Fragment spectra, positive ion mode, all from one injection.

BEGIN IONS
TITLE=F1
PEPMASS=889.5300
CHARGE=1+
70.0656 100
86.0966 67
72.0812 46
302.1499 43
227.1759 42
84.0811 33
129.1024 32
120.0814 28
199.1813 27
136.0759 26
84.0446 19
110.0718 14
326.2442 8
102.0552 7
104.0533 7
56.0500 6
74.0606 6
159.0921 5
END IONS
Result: By mass alone: 159.0921 C10H11N2+, 136.0759 C8H10NO+, 120.0814 C8H10N+, 102.0552 C4H8NO2+, 86.0966 C5H12N+, 84.0811 C5H10N+, 84.0446 C4H6NO+, 74.0606 C3H8NO+, 72.0812 C4H10N+, 70.0656 C4H8N+, 56.0500 C3H6N+. Commonly read as 136.0759 (tyrosine immonium), 120.0814 (phenylalanine immonium), 86.0966 (leucine or isoleucine immonium), though other structures fit. Elutes at 4.1 min.

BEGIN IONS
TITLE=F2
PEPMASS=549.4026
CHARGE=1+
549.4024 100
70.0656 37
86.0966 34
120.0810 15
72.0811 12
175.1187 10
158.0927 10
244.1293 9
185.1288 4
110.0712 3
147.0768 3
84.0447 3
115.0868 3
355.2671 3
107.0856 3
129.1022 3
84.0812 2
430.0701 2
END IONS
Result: Best ion formula, uncertain: C30H53N4O5+. Confidence 0.72. Elutes at 4.0 min.
Ranked candidates for C30H52N4O5 [M+H]+: Arg-HDCA, CC(CCC(=O)NC(CCCNC(=N)N)C(=O)O)C1CCC2C3CC(O)C4CC(O)CCC4(C)C3CCC12C (in silico) (0.07); Arg-DCA, CC(CCC(=O)NC(CCCNC(=N)N)C(=O)O)C1CCC2C3CCC4CC(O)CCC4(C)C3CC(O)C12C (0.06); something else (0.87)
Fragment ions: 70.0656 = C4H8N+; 72.0811 = C4H10N+; 84.0447 = C4H6NO+; 84.0812 = C5H10N+; 86.0966 = C5H12N+; 107.0856 = C8H11+; 110.0712 = C5H8N3+; 115.0868 = C5H11N2O+; 120.0810 = C8H10N+; 147.0768 = C5H11N2O3+; 158.0927 = C6H12N3O2+; 175.1187 = C6H15N4O2+; 185.1288 = C9H17N2O2+; 244.1293 = C10H18N3O4+; 549.4024 = C30H53N4O5+ (precursor)

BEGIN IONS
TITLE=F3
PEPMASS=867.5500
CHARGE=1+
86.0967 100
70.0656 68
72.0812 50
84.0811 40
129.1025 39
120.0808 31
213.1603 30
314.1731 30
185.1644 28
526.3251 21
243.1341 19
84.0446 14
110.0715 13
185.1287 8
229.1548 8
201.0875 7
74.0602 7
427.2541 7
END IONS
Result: By mass alone: 120.0808 C8H10N+, 110.0715 C5H8N3+, 86.0967 C5H12N+, 84.0811 C5H10N+, 84.0446 C4H6NO+, 74.0602 C3H8NO+, 72.0812 C4H10N+, 70.0656 C4H8N+. Commonly read as 120.0808 (phenylalanine immonium), 86.0967 (leucine or isoleucine immonium), 84.0811 (lysine or pipecolate immonium), though other structures fit. Elutes at 4.0 min.

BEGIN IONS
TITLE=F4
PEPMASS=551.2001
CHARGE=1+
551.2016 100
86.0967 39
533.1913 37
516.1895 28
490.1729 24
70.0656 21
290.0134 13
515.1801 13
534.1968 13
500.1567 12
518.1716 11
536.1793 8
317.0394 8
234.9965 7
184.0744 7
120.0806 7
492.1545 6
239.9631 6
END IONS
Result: Precursor loses H2O to 533.1913, 2 H2O to 515.1801. By mass alone: 120.0806 C8H10N+, 86.0967 C5H12N+, 70.0656 C4H8N+. Commonly read as 120.0806 (phenylalanine immonium), 70.0656 (proline immonium), though other structures fit. Elutes at 4.1 min.

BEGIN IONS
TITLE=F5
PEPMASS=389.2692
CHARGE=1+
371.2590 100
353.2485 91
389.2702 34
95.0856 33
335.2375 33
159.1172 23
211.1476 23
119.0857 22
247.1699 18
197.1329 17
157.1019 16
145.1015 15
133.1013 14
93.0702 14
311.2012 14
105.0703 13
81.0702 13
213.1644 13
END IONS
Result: [M+H-2H2O]+ of C24H40O6; probably CC(CCC(=O)O)C1CCC2C3C(O)C(O)C4CC(O)CCC4(C)C3CC(O)C12C or a near isomer. Confidence 0.83. Elutes at 4.2 min.
Ranked candidates: 3beta,7alpha,12alpha-Trihydroxychol-5-en-24-oic Acid, CC(CCC(=O)O)C1CCC2C3C(O)C=C4CC(O)CCC4(C)C3CC(O)C12C as [M+H-H2O]+ (0.11); CC(CCC(=O)O)C1CCC2C3C(O)C(O)C4CC(O)CCC4(C)C3CC(O)C12C as [M+H-2H2O]+ (0.05); CC(CCC(=O)O)C1CCC2C3C(=O)C(O)C4CC(O)CCC4(C)C3CCC12C as [M+H-H2O]+ (0.04); something else (0.80)
Fragment ions: 81.0702 = C6H9+; 93.0702 = C7H9+; 95.0856 = C7H11+; 105.0703 = C8H9+; 119.0857 = C9H11+; 133.1013 = C10H13+; 145.1015 = C11H13+; 157.1019 = C12H13+; 159.1172 = C12H15+; 197.1329 = C15H17+; 211.1476 = C16H19+; 213.1644 = C16H21+; 247.1699 = C16H23O2+; 311.2012 = C21H27O2+ loss of C3H10O2; 335.2375 = C24H31O+ loss of 3 H2O; 353.2485 = C24H33O2+ loss of 2 H2O; 371.2590 = C24H35O3+ loss of H2O; 389.2702 = C24H37O4+ (precursor)

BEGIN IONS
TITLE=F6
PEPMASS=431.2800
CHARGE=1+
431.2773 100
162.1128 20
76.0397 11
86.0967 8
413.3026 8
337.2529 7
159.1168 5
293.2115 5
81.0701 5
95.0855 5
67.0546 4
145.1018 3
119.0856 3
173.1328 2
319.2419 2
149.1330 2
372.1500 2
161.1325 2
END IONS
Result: By mass alone: 173.1328 C13H17+, 162.1128 C7H16NO3+, 161.1325 C12H17+, 159.1168 C12H15+, 149.1330 C11H17+, 145.1018 C11H13+, 119.0856 C9H11+, 95.0855 C7H11+, 86.0967 C5H12N+, 81.0701 C6H9+, 76.0397 C2H6NO2+, 67.0546 C5H7+. Commonly read as 86.0967 (leucine or isoleucine immonium), though other structures fit. Elutes at 4.3 min.

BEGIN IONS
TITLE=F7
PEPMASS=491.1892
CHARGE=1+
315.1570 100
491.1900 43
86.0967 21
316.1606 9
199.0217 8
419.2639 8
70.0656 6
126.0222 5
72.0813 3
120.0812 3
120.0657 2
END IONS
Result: Precursor loses C6H8O6 to 315.1570. By mass alone: 86.0967 C5H12N+, 70.0656 C4H8N+. Commonly read as 86.0967 (leucine or isoleucine immonium), though other structures fit. Elutes at 4.1 min.

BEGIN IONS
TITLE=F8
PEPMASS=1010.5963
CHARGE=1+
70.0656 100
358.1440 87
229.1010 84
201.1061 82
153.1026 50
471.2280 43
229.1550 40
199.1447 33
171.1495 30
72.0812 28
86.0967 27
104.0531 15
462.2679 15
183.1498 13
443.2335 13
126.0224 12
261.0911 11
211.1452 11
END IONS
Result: By mass alone: 171.1495 C9H19N2O+, 153.1026 C8H13N2O+, 86.0967 C5H12N+, 72.0812 C4H10N+, 70.0656 C4H8N+. Commonly read as 86.0967 (leucine or isoleucine immonium), 70.0656 (proline immonium), though other structures fit. Elutes at 4.1 min.

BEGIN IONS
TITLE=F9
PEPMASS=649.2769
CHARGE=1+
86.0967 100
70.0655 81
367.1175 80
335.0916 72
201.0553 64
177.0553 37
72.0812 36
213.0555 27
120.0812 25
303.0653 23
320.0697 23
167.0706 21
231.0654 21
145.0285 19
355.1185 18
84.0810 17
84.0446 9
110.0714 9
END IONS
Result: Likely formula C35H40N2O10 ([M+H]+, ion C35H41N2O10+). Confidence 0.77. Elutes at 4.1 min.
Ranked candidates for C35H40N2O10 [M+H]+: COc1cc(C=CC(=O)NCCCCNC(=O)C=Cc2cc(OC)c3c(c2)C(CO)C(c2cc(OC)c(O)c(OC)c2)O3)ccc1O (in silico) (0.10); something else (0.90)
Fragment ions: 70.0655 = C4H8N+; 72.0812 = C4H10N+; 84.0446 = C4H6NO+; 84.0810 = C5H10N+; 86.0967 = C5H12N+; 120.0812 = C8H10N+; 145.0285 = C9H5O2+; 167.0706 = C9H11O3+; 177.0553 = C10H9O3+; 201.0553 = C12H9O3+; 213.0555 = C13H9O3+; 231.0654 = C13H11O4+; 303.0653 = C19H11O4+; 335.0916 = C20H15O5+; 355.1185 = C20H19O6+; 367.1175 = C21H19O6+

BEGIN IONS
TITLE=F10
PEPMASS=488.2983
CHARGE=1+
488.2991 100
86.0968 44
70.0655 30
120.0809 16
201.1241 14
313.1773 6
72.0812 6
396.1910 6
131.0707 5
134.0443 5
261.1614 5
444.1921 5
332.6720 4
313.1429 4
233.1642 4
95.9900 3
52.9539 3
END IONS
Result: By mass alone: 131.0707 C6H11O3+, 120.0809 C8H10N+, 86.0968 C5H12N+, 72.0812 C4H10N+, 70.0655 C4H8N+. Commonly read as 120.0809 (phenylalanine immonium), 86.0968 (leucine or isoleucine immonium), 70.0655 (proline immonium), though other structures fit. Elutes at 4.0 min.

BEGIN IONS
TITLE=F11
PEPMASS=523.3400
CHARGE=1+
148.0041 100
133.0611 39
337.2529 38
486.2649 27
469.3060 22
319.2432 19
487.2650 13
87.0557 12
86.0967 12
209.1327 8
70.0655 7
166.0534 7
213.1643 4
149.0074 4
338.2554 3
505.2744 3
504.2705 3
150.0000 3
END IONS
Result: [M+H]+ of C28H46N2O7; probably Asn-CA, CC(CCC(=O)NC(CC(N)=O)C(=O)O)C1CCC2C3C(O)CC4CC(O)CCC4(C)C3CC(O)C12C or a near isomer. Class: Steroids and steroid derivatives. Confidence 0.86. Elutes at 4.2 min.
Ranked candidates for C28H46N2O7 [M+H]+: Asn-CA, CC(CCC(=O)NC(CC(N)=O)C(=O)O)C1CCC2C3C(O)CC4CC(O)CCC4(C)C3CC(O)C12C (0.24); something else (0.76)
Fragment ions: 70.0655 = C4H8N+; 86.0967 = C5H12N+; 87.0557 = C3H7N2O+; 133.0611 = C4H9N2O3+; 209.1327 = C16H17+; 213.1643 = C16H21+; 469.3060 = C28H41N2O4+ loss of 3 H2O

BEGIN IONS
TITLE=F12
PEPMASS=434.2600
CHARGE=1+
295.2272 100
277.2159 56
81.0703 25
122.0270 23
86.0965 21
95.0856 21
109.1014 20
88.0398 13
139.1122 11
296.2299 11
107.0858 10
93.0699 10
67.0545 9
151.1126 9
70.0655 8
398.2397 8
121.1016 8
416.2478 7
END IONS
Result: By mass alone: 151.1126 C10H15O+, 139.1122 C9H15O+, 121.1016 C9H13+, 109.1014 C8H13+, 107.0858 C8H11+, 95.0856 C7H11+, 93.0699 C7H9+, 88.0398 C3H6NO2+, 86.0965 C5H12N+, 81.0703 C6H9+, 70.0655 C4H8N+, 67.0545 C5H7+. Commonly read as 86.0965 (leucine or isoleucine immonium), though other structures fit. Elutes at 4.3 min.

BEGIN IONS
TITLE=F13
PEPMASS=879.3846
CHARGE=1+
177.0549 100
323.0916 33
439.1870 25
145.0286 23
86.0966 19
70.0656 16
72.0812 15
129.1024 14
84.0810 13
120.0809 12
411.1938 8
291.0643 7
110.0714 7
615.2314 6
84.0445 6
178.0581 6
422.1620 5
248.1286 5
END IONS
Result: By mass alone: 120.0809 C8H10N+, 110.0714 C5H8N3+, 86.0966 C5H12N+, 84.0810 C5H10N+, 84.0445 C4H6NO+, 72.0812 C4H10N+, 70.0656 C4H8N+. Commonly read as 86.0966 (leucine or isoleucine immonium), 70.0656 (proline immonium), though other structures fit. Elutes at 4.1 min.

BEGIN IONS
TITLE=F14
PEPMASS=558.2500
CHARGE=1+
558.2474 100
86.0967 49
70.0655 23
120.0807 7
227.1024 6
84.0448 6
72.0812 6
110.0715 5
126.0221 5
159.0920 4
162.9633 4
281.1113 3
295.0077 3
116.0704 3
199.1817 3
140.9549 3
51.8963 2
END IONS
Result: By mass alone: 159.0920 C10H11N2+, 120.0807 C8H10N+, 116.0704 C5H10NO2+, 110.0715 C5H8N3+, 86.0967 C5H12N+, 84.0448 C4H6NO+, 72.0812 C4H10N+, 70.0655 C4H8N+. Commonly read as 86.0967 (leucine or isoleucine immonium), 70.0655 (proline immonium), though other structures fit. Candidate ion formulas, none certain: C21H40N3O14+ (score 0.18, explains 87%). Elutes at 4.1 min.

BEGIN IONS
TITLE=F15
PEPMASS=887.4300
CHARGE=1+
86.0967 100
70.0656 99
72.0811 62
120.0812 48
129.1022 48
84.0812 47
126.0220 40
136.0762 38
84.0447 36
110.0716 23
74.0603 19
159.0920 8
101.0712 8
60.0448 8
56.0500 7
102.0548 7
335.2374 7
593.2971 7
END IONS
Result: By mass alone: 159.0920 C10H11N2+, 136.0762 C8H10NO+, 120.0812 C8H10N+, 110.0716 C5H8N3+, 102.0548 C4H8NO2+, 101.0712 C4H9N2O+, 86.0967 C5H12N+, 84.0812 C5H10N+, 84.0447 C4H6NO+, 74.0603 C3H8NO+, 72.0811 C4H10N+, 70.0656 C4H8N+, 60.0448 C2H6NO+, 56.0500 C3H6N+. Commonly read as 136.0762 (tyrosine immonium), 120.0812 (phenylalanine immonium), 110.0716 (histidine immonium), though other structures fit. Elutes at 4.2 min.

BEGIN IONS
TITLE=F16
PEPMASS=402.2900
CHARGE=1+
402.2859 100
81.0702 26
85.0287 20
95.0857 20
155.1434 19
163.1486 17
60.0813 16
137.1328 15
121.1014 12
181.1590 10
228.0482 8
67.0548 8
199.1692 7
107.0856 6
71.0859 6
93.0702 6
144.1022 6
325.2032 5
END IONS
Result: By mass alone: 163.1486 C12H19+, 155.1434 C10H19O+, 144.1022 C7H14NO2+, 137.1328 C10H17+, 121.1014 C9H13+, 107.0856 C8H11+, 95.0857 C7H11+, 93.0702 C7H9+, 85.0287 C4H5O2+, 81.0702 C6H9+, 71.0859 C5H11+, 67.0548 C5H7+, 60.0813 C3H10N+. Commonly read as 85.0287 (the acylcarnitine marker), though other structures fit. Elutes at 4.2 min.

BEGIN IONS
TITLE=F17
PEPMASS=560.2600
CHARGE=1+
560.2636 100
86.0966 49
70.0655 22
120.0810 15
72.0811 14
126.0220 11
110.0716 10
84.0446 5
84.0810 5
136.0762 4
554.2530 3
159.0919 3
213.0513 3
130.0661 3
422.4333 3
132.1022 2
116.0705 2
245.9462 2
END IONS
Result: By mass alone: 159.0919 C10H11N2+, 136.0762 C8H10NO+, 132.1022 C6H14NO2+, 130.0661 C9H8N+, 120.0810 C8H10N+, 110.0716 C5H8N3+, 86.0966 C5H12N+, 84.0810 C5H10N+, 84.0446 C4H6NO+, 72.0811 C4H10N+, 70.0655 C4H8N+. Commonly read as 120.0810 (phenylalanine immonium), 110.0716 (histidine immonium), 86.0966 (leucine or isoleucine immonium), though other structures fit. Candidate ion formulas, none certain: C28H38N3O9+ (score 0.13, explains 84%). Elutes at 4.0 min.

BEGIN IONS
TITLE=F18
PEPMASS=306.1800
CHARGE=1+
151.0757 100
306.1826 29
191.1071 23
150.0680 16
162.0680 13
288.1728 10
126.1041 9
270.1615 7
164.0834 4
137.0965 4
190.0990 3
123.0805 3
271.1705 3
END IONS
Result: Candidate ion formulas, none certain: C16H24N3O3+ (score 0.65, explains 88%). Top candidate: [M+H]+ of C16H23N3O3. Under C16H24N3O3+: assigned ions: 270.1615 C16H20N3O+, 191.1071 C12H15O2+, 151.0757 C9H11O2+. Elutes at 4.2 min.

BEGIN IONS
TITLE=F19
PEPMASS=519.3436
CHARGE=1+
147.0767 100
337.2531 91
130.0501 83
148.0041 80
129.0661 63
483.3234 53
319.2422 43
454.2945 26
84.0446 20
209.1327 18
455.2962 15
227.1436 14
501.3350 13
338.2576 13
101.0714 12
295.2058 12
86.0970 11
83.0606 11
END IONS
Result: [M+H-H2O]+ of C29H48N2O7; a weak lead is Gln-CA, CC(CCC(=O)NC(CCC(N)=O)C(=O)O)C1CCC2C3C(O)CC4CC(O)CCC4(C)C3CC(O)C12C or something close to it. Class: Steroids and steroid derivatives. Confidence 0.66. Elutes at 4.2 min.
Fragment ions: 83.0606 = C4H7N2+; 84.0446 = C4H6NO+; 86.0970 = C5H12N+; 101.0714 = C4H9N2O+; 129.0661 = C5H9N2O2+; 130.0501 = C5H8NO3+; 147.0767 = C5H11N2O3+; 209.1327 = C16H17+; 227.1436 = C16H19O+; 295.2058 = C21H27O+; 337.2531 = C24H33O+; 454.2945 = C28H40NO4+ loss of CH7NO2; 483.3234 = C29H43N2O4+ loss of 2 H2O; 501.3350 = C29H45N2O5+ loss of H2O

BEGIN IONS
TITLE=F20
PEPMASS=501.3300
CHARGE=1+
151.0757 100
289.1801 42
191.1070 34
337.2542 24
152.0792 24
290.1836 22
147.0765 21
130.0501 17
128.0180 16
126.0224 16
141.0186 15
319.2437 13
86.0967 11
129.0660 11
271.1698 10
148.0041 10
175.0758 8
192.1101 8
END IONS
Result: [M+H-2H2O]+ of C29H48N2O7; a weak lead is Gln-CA, CC(CCC(=O)NC(CCC(N)=O)C(=O)O)C1CCC2C3C(O)CC4CC(O)CCC4(C)C3CC(O)C12C or something close to it. This scan alone may not settle the call. Confidence 0.63. Elutes at 4.3 min.
Ranked candidates for C29H48N2O7 [M+H-2H2O]+: Gln-CA, CC(CCC(=O)NC(CCC(N)=O)C(=O)O)C1CCC2C3C(O)CC4CC(O)CCC4(C)C3CC(O)C12C (0.37); something else (0.63)
Fragment ions: 86.0967 = C5H12N+; 129.0660 = C5H9N2O2+; 130.0501 = C5H8NO3+; 141.0186 = C6H5O4+; 147.0765 = C5H11N2O3+; 151.0757 = C9H11O2+; 175.0758 = C11H11O2+; 191.1070 = C12H15O2+; 271.1698 = C18H23O2+; 289.1801 = C18H25O3+; 319.2437 = C24H31+; 337.2542 = C24H33O+

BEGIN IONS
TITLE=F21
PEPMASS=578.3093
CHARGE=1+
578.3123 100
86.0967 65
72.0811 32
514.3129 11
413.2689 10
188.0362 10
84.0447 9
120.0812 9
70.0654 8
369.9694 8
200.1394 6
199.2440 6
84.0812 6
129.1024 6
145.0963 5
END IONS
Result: Best ion formula, uncertain: C29H49NNaO7S+. Confidence 0.60. Elutes at 4.3 min.
Fragment ions: 70.0654 = C4H8N+; 72.0811 = C4H10N+; 84.0447 = C4H6NO+; 84.0812 = C5H10N+; 86.0967 = C5H12N+; 120.0812 = C8H10N+; 188.0362 = C5H11NNaO3S+; 514.3129 = C28H45NNaO6+ loss of CH4OS; 578.3123 = C29H49NNaO7S+ (precursor)

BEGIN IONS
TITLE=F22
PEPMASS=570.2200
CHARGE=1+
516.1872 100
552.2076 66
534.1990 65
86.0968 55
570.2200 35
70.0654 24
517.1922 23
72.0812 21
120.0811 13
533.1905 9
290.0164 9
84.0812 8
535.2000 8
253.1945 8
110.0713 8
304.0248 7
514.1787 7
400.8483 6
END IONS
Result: Precursor loses 2 H2O to 534.1990, 3 H2O to 516.1872. By mass alone: 120.0811 C8H10N+, 110.0713 C5H8N3+, 86.0968 C5H12N+, 84.0812 C5H10N+, 72.0812 C4H10N+, 70.0654 C4H8N+. Commonly read as 86.0968 (leucine or isoleucine immonium), 70.0654 (proline immonium), though other structures fit. Candidate ion formulas, none certain: C27H32N5O9+ (score 0.27, explains 88%). Elutes at 4.2 min.

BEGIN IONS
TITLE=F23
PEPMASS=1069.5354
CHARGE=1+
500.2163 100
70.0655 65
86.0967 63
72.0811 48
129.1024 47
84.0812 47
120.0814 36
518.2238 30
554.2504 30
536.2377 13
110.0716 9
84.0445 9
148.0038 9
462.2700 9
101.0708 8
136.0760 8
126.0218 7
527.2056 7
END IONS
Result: By mass alone: 136.0760 C8H10NO+, 120.0814 C8H10N+, 110.0716 C5H8N3+, 101.0708 C4H9N2O+, 86.0967 C5H12N+, 84.0812 C5H10N+, 84.0445 C4H6NO+, 72.0811 C4H10N+, 70.0655 C4H8N+. Commonly read as 120.0814 (phenylalanine immonium), 86.0967 (leucine or isoleucine immonium), 84.0812 (lysine or pipecolate immonium), though other structures fit. Elutes at 4.2 min.

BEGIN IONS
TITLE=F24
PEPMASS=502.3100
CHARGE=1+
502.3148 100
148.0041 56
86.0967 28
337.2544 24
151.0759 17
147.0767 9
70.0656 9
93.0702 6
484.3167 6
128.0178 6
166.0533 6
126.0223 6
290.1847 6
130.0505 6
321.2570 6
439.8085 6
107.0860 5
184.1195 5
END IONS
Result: By mass alone: 147.0767 C5H11N2O3+, 130.0505 C5H8NO3+, 107.0860 C8H11+, 93.0702 C7H9+, 86.0967 C5H12N+, 70.0656 C4H8N+. Commonly read as 86.0967 (leucine or isoleucine immonium), 70.0656 (proline immonium), though other structures fit. Elutes at 4.3 min.

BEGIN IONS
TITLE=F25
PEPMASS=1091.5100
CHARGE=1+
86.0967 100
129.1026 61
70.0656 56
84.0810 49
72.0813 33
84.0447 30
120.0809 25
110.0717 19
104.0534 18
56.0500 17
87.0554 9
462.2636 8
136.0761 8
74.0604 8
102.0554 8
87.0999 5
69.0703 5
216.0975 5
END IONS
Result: By mass alone: 136.0761 C8H10NO+, 120.0809 C8H10N+, 102.0554 C4H8NO2+, 87.0554 C3H7N2O+, 86.0967 C5H12N+, 84.0810 C5H10N+, 84.0447 C4H6NO+, 74.0604 C3H8NO+, 72.0813 C4H10N+, 70.0656 C4H8N+, 69.0703 C5H9+, 56.0500 C3H6N+. Commonly read as 120.0809 (phenylalanine immonium), 86.0967 (leucine or isoleucine immonium), 84.0810 (lysine or pipecolate immonium), though other structures fit. Elutes at 4.2 min.

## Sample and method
Species: Mus musculus
Mass spectrometer: Q Exactive
Method: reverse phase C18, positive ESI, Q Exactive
Extract: methanol-water (1:1)
Data set: ABX 3D Mouse Plates 1-16
